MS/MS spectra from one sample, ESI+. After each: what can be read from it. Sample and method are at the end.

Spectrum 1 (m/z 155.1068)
55.0547:0.109 C4H7+
67.0546:0.164 C5H7+
69.0701:0.115 C5H9+
71.0494:0.212 C4H7O+
72.9374:0.511
81.0700:0.215 C6H9+
83.0857:0.130 C6H11+
93.0699:0.190 C7H9+
95.0492:0.409 C6H7O+
95.0856:0.277 C7H11+
97.0649:0.460 C6H9O+
99.0441:0.258 C5H7O2+
109.0649:0.227 C7H9O+
109.1013:0.168 C8H13+
111.0806:0.264 C7H11O+
113.9639:1.000
131.9747:0.185
137.0237:0.145
137.0602:0.119
137.0965:0.127 C9H13O+
139.0756:0.145 C8H11O2+
155.1068:0.444 C9H15O2+ precursor
Interpretation: Ion C9H15O2+, likely [M+H]+ of C9H14O2; structure open. Confidence 0.86. RT = 1.9 min

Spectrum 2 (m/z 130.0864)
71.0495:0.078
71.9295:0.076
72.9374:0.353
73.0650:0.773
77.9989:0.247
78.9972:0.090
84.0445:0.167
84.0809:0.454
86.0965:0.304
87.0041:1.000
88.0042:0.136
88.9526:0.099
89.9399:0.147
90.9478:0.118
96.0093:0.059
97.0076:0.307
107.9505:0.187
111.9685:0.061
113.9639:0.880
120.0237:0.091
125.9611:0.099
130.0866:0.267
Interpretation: Ion formula probably C6H12NO2+. Some main peaks are unassigned, so the spectrum may be mixed. RT = 1.9 min

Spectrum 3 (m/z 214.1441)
81.0701:0.130 C6H9+
85.0649:0.168 C5H9O+
93.0700:0.155 C7H9+
95.0492:0.459 C6H7O+
95.0856:0.138 C7H11+
97.0648:0.141 C6H9O+
99.0441:0.172 C5H7O2+
107.0857:0.210 C8H11+
109.0649:0.250 C7H9O+
133.1014:0.132 C10H13+
137.0601:0.194 C8H9O2+
137.0965:0.131 C9H13O+
141.0549:1.000 C7H9O3+
151.0755:0.264 C9H11O2+
153.0913:0.225 C9H13O2+
155.0704:0.125 C8H11O3+
169.0761:0.202
169.0859:0.136 C9H13O3+
178.0864:0.157
179.1068:0.246 C11H15O2+
181.0863:0.145
197.0811:0.128
Interpretation: Ion formula probably C11H20NO3+. Confidence 0.86. RT = 1.9 min.
Possible structures for C11H16O3 [M+NH4]+ (probability): Loliolide, CC1(C)CC(O)CC2(C)OC(=O)C=C12: 0.14 | something else: 0.86

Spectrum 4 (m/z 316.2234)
55.0547:0.033
70.0654:0.050 C4H8N+
72.0810:1.000 C4H10N+
73.0844:0.048
84.0809:0.026
86.0965:0.163 C5H12N+
87.0441:0.307 C4H7O2+
95.0491:0.025
99.0442:0.024
111.0441:0.028
116.0708:0.160 C5H10NO2+
131.0706:0.021
158.1175:0.059 C8H16NO2+
171.1493:0.696 C9H19N2O+
172.1526:0.069
173.1287:0.062 C8H17N2O2+
175.0965:0.063 C8H15O4+
199.1447:0.280 C10H19N2O2+
199.1812:0.039
200.1483:0.038
201.1238:0.022
217.1548:0.067 C10H21N2O3+
Interpretation: [M+H]+ of C15H29N3O4; a weak lead is CC(C)C(N)C(=O)NC(C(=O)NC(C(=O)O)C(C)C)C(C)C or something close to it. Likely class: Polypeptides. Confidence 0.70. RT = 1.9 min.
Possible structures for C15H29N3O4 [M+H]+ (probability): CC(C)C(N)C(=O)NC(C(=O)NC(C(=O)O)C(C)C)C(C)C: 0.70 | something else: 0.30

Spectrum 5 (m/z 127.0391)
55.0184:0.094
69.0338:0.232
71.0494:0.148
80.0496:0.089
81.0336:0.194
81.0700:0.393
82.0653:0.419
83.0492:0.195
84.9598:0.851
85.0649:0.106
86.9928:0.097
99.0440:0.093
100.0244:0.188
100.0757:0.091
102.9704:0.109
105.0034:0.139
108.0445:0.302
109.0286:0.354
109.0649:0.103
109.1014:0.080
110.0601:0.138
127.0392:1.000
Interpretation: Ion formula probably C6H7O3+. Some main peaks are unassigned, so the spectrum may be mixed. RT = 1.9 min

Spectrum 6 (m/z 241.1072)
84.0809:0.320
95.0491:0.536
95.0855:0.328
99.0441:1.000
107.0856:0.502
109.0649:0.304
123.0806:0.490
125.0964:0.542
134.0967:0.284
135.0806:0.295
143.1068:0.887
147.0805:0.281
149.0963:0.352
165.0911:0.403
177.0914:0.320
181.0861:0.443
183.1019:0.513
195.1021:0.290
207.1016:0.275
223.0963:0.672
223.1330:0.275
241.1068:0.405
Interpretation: Precursor loses H2O to 223.0963, C2H4O2 to 181.0861, CH2O2 + H2O to 177.0914, C6H10O4 to 95.0491. Low-mass fragments fit 149.0963 C10H13O+, 143.1068 C8H15O2+, 135.0806 C9H11O+, 134.0967 C9H12N+, 125.0964 C8H13O+, 123.0806 C8H11O+, 109.0649 C7H9O+, 107.0856 C8H11+, 99.0441 C5H7O2+, 95.0855 C7H11+, 95.0491 C6H7O+, 84.0809 C5H10N+. Possible markers: 84.0809 (lysine or pipecolate immonium). RT = 1.9 min

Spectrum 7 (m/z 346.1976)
70.0654:0.485 C4H8N+
72.0810:0.371 C4H10N+
85.0648:0.230 C5H9O+
86.0965:0.140 C5H12N+
113.0710:0.242 C5H9N2O+
114.0551:0.366 C5H8NO2+
116.0708:0.138 C5H10NO2+
139.0871:0.074 C7H11N2O+
144.0657:0.084 C6H10NO3+
149.0967:0.069 C10H13O+
159.0766:0.079 C6H11N2O3+
167.0816:1.000 C8H11N2O2+
169.0608:0.103 C7H9N2O3+
171.1495:0.224 C9H19N2O+
172.0605:0.193 C7H10NO4+
185.0925:0.212 C8H13N2O3+
187.0714:0.155 C7H11N2O4+
199.1445:0.135 C10H19N2O2+
215.0666:0.401 C8H11N2O5+
283.1654:0.128 C14H23N2O4+
310.1770:0.066 C15H24N3O4+
329.1708:0.304 C15H25N2O6+
Interpretation: Ion C15H28N3O6+, likely [M+H]+ of C15H27N3O6; structure open. Confidence 0.89. RT = 1.9 min

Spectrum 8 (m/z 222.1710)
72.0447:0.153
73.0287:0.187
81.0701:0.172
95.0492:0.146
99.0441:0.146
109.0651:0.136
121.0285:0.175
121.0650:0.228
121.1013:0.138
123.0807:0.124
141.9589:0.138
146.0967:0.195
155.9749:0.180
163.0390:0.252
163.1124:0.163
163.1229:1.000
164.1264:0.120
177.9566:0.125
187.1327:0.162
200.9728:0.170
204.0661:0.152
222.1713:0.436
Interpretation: Ion formula C11H20N5+; adduct and structure open. This scan alone may not settle the call. RT = 1.9 min

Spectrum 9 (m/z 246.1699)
71.0858:0.053 C5H11+
85.0648:0.042 C5H9O+
86.0237:0.374 C3H4NO2+
86.0965:0.091 C5H12N+
99.0441:0.044 C5H7O2+
99.0805:0.067 C6H11O+
102.0551:0.090 C4H8NO2+
104.0342:0.104 C3H6NO3+
107.0857:0.031
123.0806:0.052 C8H11O+
124.0872:0.061
132.0294:1.000 C4H6NO4+
147.0807:0.032
153.0912:0.170 C9H13O2+
165.0911:0.066 C10H13O2+
167.1067:0.042 C10H15O2+
183.1018:0.077 C10H15O3+
193.0866:0.057
195.1020:0.053
200.1285:0.094 C10H18NO3+
211.0968:0.077
213.1124:0.160
Interpretation: Ion formula probably C12H24NO4+. Confidence 0.87. RT = 1.9 min

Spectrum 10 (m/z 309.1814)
57.0703:0.040 C4H9+
70.0654:0.070 C4H8N+
71.0494:0.036 C4H7O+
72.0810:0.043 C4H10N+
81.0335:0.034 C5H5O+
84.0809:0.302 C5H10N+
85.0649:0.139 C5H9O+
86.0965:0.109 C5H12N+
96.0444:0.152 C5H6NO+
99.0440:0.060 C5H7O2+
102.0915:0.056 C5H12NO+
123.0808:0.052 C8H11O+
125.0963:0.074 C8H13O+
130.0866:0.402 C6H12NO2+
133.1014:0.051 C10H13+
151.1118:0.062 C10H15O+
209.1538:0.201 C13H21O2+
210.1569:0.053
214.1440:0.048 C11H20NO3+
225.1231:0.059 C11H17N2O3+
227.1641:0.111 C13H23O3+
309.1808:1.000 C16H25N2O4+ precursor
Interpretation: Ion C16H25N2O4+, likely [M+H]+ of C16H24N2O4; structure open. This scan alone may not settle the call. Confidence 0.73. RT = 2.0 min

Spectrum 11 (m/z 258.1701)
86.0602:0.295 C4H8NO+
93.0699:0.150 C7H9+
95.0492:0.240 C6H7O+
97.0649:0.132 C6H9O+
98.0965:1.000 C6H12N+
99.0441:0.263 C5H7O2+
109.0650:0.171 C7H9O+
111.0806:0.159 C7H11O+
121.0651:0.154 C8H9O+
123.0807:0.190 C8H11O+
125.0964:0.148 C8H13O+
135.0806:0.194 C9H11O+
139.0758:0.424 C8H11O2+
143.1069:0.527 C8H15O2+
165.0912:0.142 C10H13O2+
167.0703:0.204
177.0913:0.124 C11H13O2+
181.0861:0.130 C10H13O3+
186.0224:0.561
195.1019:0.179 C11H15O3+
223.0966:0.193
241.1072:0.250
Interpretation: Ion formula probably C13H24NO4+. Confidence 0.81. RT = 2.0 min

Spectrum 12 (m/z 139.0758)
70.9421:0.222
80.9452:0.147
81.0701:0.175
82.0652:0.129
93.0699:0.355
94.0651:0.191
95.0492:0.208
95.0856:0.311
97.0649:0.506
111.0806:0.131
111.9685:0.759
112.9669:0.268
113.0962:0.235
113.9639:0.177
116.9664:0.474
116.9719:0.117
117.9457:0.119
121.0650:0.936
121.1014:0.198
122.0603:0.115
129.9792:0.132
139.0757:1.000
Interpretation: Ion C8H11O2+, likely [M+H]+ of C8H10O2; structure open. RT = 2.0 min

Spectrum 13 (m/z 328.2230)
69.0702:0.025
70.0654:0.188 C4H8N+
72.0810:0.291 C4H10N+
84.0809:0.036
85.0649:0.041 C5H9O+
86.0965:0.806 C5H12N+
87.0441:0.024
87.0999:0.052
89.0598:0.043
103.0391:0.080 C4H7O3+
116.0708:1.000 C5H10NO2+
117.0741:0.056
123.0806:0.020
133.0860:0.023
136.0762:0.046 C8H10NO+
185.1652:0.538 C10H21N2O+
186.1685:0.059
187.1445:0.060 C9H19N2O2+
213.1600:0.192 C11H21N2O2+
214.1635:0.029
215.1393:0.029
Interpretation: [M+H]+ of C16H29N3O4; a weak lead is Leu-Val-Pro, CC(C)CC(N)C(=O)NC(C(=O)N1CCCC1C(=O)O)C(C)C or something close to it. Confidence 0.52. RT = 2.0 min.
Possible structures for C16H29N3O4 [M+H]+ (probability): Ile-Val-Pro, CCC(C)C(N)C(=O)NC(C(=O)N1CCCC1C(=O)O)C(C)C: 0.10 | Val-Ile-Pro, CCC(C)C(NC(=O)C(N)C(C)C)C(=O)N1CCCC1C(=O)O: 0.08 | Leu-Val-Pro, CC(C)CC(N)C(=O)NC(C(=O)N1CCCC1C(=O)O)C(C)C: 0.06 | Val-Leu-Pro, CC(C)CC(NC(=O)C(N)C(C)C)C(=O)N1CCCC1C(=O)O: 0.04 | something else: 0.72

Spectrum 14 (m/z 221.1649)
72.0447:0.159 C3H6NO+
73.0287:0.119
81.0700:0.199 C6H9+
82.0652:0.225 C5H8N+
95.0492:0.116 C6H7O+
99.0441:0.201
99.0805:0.117 C6H11O+
121.1012:0.162 C9H13+
127.0756:0.128
140.1073:0.192 C8H14NO+
146.0966:1.000 C10H12N+
151.1118:0.135 C10H15O+
161.0596:0.646
163.0389:0.887
163.1229:0.315 C10H15N2+
165.0912:0.124
177.0548:0.122
177.0912:0.135
186.1281:0.249 C13H16N+
187.1327:0.207
203.1546:0.444 C13H19N2+
221.1648:0.628 C13H21N2O+ precursor
Interpretation: Ion C13H21N2O+, likely [M+H]+ of C13H20N2O; structure open. Confidence 0.83. RT = 2.0 min

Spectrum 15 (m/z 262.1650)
56.0500:0.132
70.0654:0.136
87.0441:0.064 C4H7O2+
99.0441:0.066 C5H7O2+
104.0529:0.306
116.0708:1.000
120.0810:0.851
123.0807:0.110 C8H11O+
130.0656:0.067
132.0810:0.082
141.0912:0.176 C8H13O2+
146.0603:0.065
163.1117:0.064 C11H15O+
169.0861:0.075 C9H13O3+
179.1068:0.093 C11H15O2+
181.1226:0.090 C11H17O2+
188.0709:0.371
191.1072:0.075 C12H15O2+
205.0973:0.072
209.1175:0.158 C12H17O3+
216.1131:0.071
227.1275:0.107 C12H19O4+
Interpretation: Ion formula C12H24NO5+; adduct and structure open. This scan alone may not settle the call. Confidence 0.91. RT = 2.0 min

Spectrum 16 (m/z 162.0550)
69.0339:0.037 C4H5O+
71.0495:0.012
80.9452:0.027
84.9598:0.014
85.0285:0.049 C4H5O2+
97.0284:0.016 C5H5O2+
99.0441:0.014
105.0336:0.023 C7H5O+
105.0700:0.013
107.0857:0.011
116.0497:0.041 C8H6N+
116.9664:0.033
117.0549:0.028
127.0392:0.013
134.0603:0.111 C8H8NO+
135.0638:0.011
135.0808:0.013
139.9825:0.120
144.0447:0.091 C9H6NO+
144.0659:0.012
145.1014:0.017
162.0550:1.000 C9H8NO2+ precursor
Interpretation: Ion C9H8NO2+, likely [M+H]+ of C9H7NO2; structure open. Confidence 0.73. RT = 2.0 min

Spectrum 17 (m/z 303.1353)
84.0808:0.022
86.0965:0.099 C5H12N+
94.0652:0.110 C6H8N+
99.0441:0.030
101.0598:0.023
125.0599:0.066 C7H9O2+
127.0756:0.033
137.0601:1.000 C8H9O2+
138.0634:0.086
144.1022:0.054 C7H14NO2+
157.1335:0.083
167.0704:0.040 C9H11O3+
185.1288:0.022
209.1176:0.024
239.1179:0.140 C15H15N2O+
240.1213:0.027
251.1277:0.055
257.1284:0.169 C15H17N2O2+
258.1327:0.025
269.1383:0.045
303.1339:0.507 C16H19N2O4+ precursor
Interpretation: Ion formula probably C16H19N2O4+. Confidence 0.69. RT = 2.0 min

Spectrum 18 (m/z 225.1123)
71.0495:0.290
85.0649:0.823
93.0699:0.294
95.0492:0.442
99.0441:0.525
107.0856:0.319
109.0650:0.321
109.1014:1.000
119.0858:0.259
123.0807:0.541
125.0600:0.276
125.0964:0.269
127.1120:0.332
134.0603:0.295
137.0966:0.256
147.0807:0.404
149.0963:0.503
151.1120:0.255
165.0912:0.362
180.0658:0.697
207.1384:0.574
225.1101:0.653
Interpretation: Precursor loses C2H4O2 to 165.0912, C2H2O3 to 151.1120, C5H8O4 to 93.0699. Low-mass fragments fit 165.0912 C10H13O2+, 151.1120 C10H15O+, 149.0963 C10H13O+, 137.0966 C9H13O+, 127.1120 C8H15O+, 125.0964 C8H13O+, 125.0600 C7H9O2+, 123.0807 C8H11O+, 119.0858 C9H11+, 109.1014 C8H13+, 109.0650 C7H9O+, 107.0856 C8H11+, 99.0441 C5H7O2+, 95.0492 C6H7O+, 93.0699 C7H9+, 85.0649 C5H9O+, 71.0495 C4H7O+. RT = 2.0 min

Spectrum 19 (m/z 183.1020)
72.9374:0.102
81.0700:0.075 C6H9+
93.0699:0.175 C7H9+
95.0492:0.073 C6H7O+
95.0855:0.146 C7H11+
97.0649:0.121 C6H9O+
99.0441:0.207 C5H7O2+
111.0806:0.111 C7H11O+
113.9639:1.000
119.0857:0.090 C9H11+
123.0806:0.245 C8H11O+
125.0600:0.317 C7H9O2+
131.9745:0.178
137.0965:0.173 C9H13O+
139.0757:0.254 C8H11O2+
141.9588:0.217
147.0807:0.108 C10H11O+
153.0547:0.263 C8H9O3+
155.1068:0.071 C9H15O2+
159.9692:0.116
165.0911:0.271 C10H13O2+
183.1019:0.131 C10H15O3+ precursor
Interpretation: Ion C10H15O3+, likely [M+H]+ of C10H14O3; structure open. Confidence 0.80. RT = 2.0 min

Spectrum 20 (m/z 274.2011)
74.0967:0.354 C4H12N+
95.0492:0.791 C6H7O+
99.0441:0.937 C5H7O2+
109.0649:0.714 C7H9O+
116.0344:0.763 C4H6NO3+
141.0914:0.560 C8H13O2+
143.1072:0.380 C8H15O2+
144.0809:0.374 C10H10N+
153.0912:0.944
159.0918:0.470
162.0397:0.478
177.0913:0.884
181.0862:0.470
188.0711:0.367
195.1021:0.514
202.0869:0.493
211.1330:0.642 C12H19O3+
215.0816:0.397
221.1172:0.354
223.0966:0.534
239.1279:0.450
241.1071:1.000
Interpretation: Ion formula probably C14H28NO4+. This scan alone may not settle the call. Confidence 0.79. RT = 2.1 min

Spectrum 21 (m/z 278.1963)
71.0494:0.274 C4H7O+
81.0700:0.264 C6H9+
84.0808:0.396
95.0492:0.319 C6H7O+
97.0648:0.408 C6H9O+
99.0442:0.461 C5H7O2+
101.0598:0.318 C5H9O2+
107.0856:0.386 C8H11+
109.0649:0.320 C7H9O+
109.1013:0.276 C8H13+
111.0806:0.269 C7H11O+
125.0963:0.520 C8H13O+
143.0706:0.325 C7H11O3+
143.1070:0.371 C8H15O2+
149.0963:0.429 C10H13O+
179.1068:0.388 C11H15O2+
197.1178:0.352 C11H17O3+
207.1019:0.401
207.1383:1.000 C13H19O2+
225.1124:0.666
225.1485:0.961 C13H21O3+
243.1229:0.671
Interpretation: Ion formula probably C13H28NO5+. Confidence 0.81. RT = 2.1 min

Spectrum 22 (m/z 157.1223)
55.0547:0.143 C4H7+
55.9349:0.290
69.0702:0.513 C5H9+
71.0494:0.717 C4H7O+
78.9972:0.219
81.0700:0.246 C6H9+
83.0493:0.230 C5H7O+
87.0805:0.132 C5H11O+
93.0700:0.360 C7H9+
95.0856:0.370 C7H11+
97.0077:0.357
97.0649:0.388 C6H9O+
97.1013:0.137 C7H13+
99.0805:0.427 C6H11O+
106.9921:1.000
111.0806:0.204 C7H11O+
121.1014:0.922 C9H13+
125.0028:0.879
128.9510:0.490
135.9458:0.276
139.0758:0.164
139.1121:0.381 C9H15O+
Interpretation: Ion C9H17O2+, likely [M+H]+ of C9H16O2; structure open. Confidence 0.96. RT = 2.1 min.
Possible structures for C9H16O2 [M+H]+ (probability): Delta-nonalactone, CCCCC1CCCC(=O)O1: 0.20 | Hept-trans-2-en-1-yl acetate, CCCCC=CCOC(C)=O: 0.04 | 3-Methyl-4-octanolide, CCCCC1OC(=O)CC1C: 0.04 | Allyl hexanoate, C=CCOC(=O)CCCCC: 0.03 | -Nonanolactone, CCCCCC1CCC(=O)O1: 0.03 | something else: 0.66

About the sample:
Species: Homo sapiens
Mass spectrometer: Q Exactive
Study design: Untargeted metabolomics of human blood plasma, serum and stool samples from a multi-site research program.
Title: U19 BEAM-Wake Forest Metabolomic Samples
